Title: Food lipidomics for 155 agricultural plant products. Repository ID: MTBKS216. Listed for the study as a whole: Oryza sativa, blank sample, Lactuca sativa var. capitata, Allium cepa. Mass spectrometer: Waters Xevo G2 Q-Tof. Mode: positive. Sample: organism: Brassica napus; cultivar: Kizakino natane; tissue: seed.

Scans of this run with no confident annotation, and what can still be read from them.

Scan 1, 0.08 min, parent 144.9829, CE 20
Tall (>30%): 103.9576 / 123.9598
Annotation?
Reads as inorganic or metal-containing ion. This scan alone may not settle the call. Estimated probability 0.77.

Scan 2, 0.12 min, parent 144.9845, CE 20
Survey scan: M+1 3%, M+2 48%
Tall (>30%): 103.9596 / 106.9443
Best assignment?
Reads as inorganic or metal-containing ion. This scan alone may not settle the call. Estimated probability 0.77.

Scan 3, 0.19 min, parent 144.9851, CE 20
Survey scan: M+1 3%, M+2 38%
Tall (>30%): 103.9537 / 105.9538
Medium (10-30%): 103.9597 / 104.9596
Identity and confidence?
Reads as inorganic or metal-containing ion. Estimated probability 0.80.
